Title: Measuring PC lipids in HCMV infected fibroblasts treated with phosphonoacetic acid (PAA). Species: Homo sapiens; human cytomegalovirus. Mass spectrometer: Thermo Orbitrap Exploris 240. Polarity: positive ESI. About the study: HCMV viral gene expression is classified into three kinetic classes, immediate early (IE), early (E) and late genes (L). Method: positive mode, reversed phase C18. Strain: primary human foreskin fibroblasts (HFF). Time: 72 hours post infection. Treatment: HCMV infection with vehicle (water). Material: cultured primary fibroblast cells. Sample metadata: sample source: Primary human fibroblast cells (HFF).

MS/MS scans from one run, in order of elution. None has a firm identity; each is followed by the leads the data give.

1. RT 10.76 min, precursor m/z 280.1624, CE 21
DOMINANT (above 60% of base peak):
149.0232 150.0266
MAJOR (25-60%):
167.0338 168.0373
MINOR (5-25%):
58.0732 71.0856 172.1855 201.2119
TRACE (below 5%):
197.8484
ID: [M+H]+ of C16H22O4; best candidate, uncertain: MEHP, CCCCC(CC)COC(=O)c1ccccc1C(=O)O. Class: Benzene and substituted derivatives. What was isolated is the M+1 isotope of that ion.

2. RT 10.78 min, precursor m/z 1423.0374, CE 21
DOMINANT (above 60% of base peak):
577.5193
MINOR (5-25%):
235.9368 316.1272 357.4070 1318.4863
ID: Tentative composition C77H150NO17P2+. Much of the strong signal is not assigned to this ion.

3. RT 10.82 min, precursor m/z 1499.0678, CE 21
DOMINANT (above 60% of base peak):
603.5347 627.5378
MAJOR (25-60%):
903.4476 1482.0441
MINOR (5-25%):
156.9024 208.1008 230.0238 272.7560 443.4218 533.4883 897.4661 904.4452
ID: Tentative composition C83H154NO17P2+.

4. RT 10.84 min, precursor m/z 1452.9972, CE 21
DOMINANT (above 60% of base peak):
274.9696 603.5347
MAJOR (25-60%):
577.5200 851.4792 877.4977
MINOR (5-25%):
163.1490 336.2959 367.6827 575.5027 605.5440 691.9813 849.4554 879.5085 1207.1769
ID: Tentative composition C79H146NaO17P2+. What was isolated is the M+1 isotope of that ion.

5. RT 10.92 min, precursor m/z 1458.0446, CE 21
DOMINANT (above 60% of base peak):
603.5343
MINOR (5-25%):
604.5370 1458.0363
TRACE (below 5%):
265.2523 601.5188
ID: Tentative composition C81H151O17P2+. Much of the strong signal is not assigned to this ion.

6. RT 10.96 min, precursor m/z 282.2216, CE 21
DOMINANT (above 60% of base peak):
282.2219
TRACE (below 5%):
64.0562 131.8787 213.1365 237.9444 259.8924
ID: Tentative composition C20H28N+.

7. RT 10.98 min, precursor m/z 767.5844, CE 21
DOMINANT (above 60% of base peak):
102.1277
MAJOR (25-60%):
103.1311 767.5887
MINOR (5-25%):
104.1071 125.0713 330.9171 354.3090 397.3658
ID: Unknown.

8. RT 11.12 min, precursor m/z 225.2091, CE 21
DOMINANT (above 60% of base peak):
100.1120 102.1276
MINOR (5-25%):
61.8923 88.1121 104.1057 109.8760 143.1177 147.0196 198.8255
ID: No confident match or formula. The spectrum may be mixed.

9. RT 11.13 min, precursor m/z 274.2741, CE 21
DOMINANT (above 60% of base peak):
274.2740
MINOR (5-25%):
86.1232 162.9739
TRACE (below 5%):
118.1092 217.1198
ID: Tentative composition C16H36NO2+.

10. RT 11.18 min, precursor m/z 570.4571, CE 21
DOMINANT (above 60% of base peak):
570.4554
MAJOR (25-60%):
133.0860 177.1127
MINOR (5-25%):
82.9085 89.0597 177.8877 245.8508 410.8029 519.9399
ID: Tentative composition C29H64NO9+. The call may need more than this one scan.

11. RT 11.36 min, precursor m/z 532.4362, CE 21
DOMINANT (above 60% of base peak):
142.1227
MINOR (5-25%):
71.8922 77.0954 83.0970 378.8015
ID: Ranked ion formulas (unconfirmed): C33H58NO4+ (36% of fragment height).

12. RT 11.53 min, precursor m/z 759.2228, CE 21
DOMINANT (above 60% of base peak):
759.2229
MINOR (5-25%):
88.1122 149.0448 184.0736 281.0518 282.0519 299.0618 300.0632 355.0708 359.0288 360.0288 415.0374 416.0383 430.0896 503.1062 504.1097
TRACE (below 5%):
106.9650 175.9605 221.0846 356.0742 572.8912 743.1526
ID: Unknown.

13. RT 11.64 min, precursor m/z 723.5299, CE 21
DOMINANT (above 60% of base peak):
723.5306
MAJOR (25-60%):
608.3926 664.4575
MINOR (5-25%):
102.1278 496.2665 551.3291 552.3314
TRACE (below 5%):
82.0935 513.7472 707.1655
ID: Precursor loses C3H9N to 664.4575.

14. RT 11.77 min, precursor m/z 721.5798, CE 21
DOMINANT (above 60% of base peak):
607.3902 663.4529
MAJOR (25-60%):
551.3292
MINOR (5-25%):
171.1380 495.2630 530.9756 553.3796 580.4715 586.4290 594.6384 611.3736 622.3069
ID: Tentative composition C49H76NaO2+. What was isolated is the M+2 isotope of that ion.

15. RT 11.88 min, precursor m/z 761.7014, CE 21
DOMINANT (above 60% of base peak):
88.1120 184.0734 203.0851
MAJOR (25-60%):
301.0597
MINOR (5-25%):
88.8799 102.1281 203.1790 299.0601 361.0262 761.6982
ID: No confident match or formula.

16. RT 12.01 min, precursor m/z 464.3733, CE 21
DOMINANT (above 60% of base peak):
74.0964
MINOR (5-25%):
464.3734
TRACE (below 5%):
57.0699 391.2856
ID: Tentative composition C28H50NO4+.
Peak formulas, by exact mass: 74.0964 C4H12N+ | 464.3734 precursor

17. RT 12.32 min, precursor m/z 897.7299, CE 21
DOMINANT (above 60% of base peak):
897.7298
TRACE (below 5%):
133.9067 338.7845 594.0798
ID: Ion formula C55H102KO6+; adduct and structure open. Another ion of the same compound would help confirm this.

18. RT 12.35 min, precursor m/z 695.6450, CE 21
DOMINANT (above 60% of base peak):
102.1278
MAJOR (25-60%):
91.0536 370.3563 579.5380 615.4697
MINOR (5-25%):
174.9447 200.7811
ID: Ranked ion formulas (unconfirmed): C46H83N2O2+ (51% of fragment height).

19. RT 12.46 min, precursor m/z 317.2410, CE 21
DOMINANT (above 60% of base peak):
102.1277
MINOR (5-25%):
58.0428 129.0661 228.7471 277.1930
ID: Unassigned.

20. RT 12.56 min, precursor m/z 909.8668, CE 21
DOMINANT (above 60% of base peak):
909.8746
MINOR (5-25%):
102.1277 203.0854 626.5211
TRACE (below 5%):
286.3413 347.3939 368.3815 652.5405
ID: Tentative composition C57H114NO6+. What was isolated is the M+1 isotope of that ion.

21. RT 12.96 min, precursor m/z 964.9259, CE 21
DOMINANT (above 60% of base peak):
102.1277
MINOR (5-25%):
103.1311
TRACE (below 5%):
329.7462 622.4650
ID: Tentative composition C61H122NO6+. Class: Glycerolipids.

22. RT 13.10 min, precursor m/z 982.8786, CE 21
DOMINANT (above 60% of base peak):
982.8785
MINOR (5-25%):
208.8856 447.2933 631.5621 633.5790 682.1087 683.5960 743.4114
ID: Ion C63H116NO6+, likely [M+NH4]+ of C63H112O6; structure open.
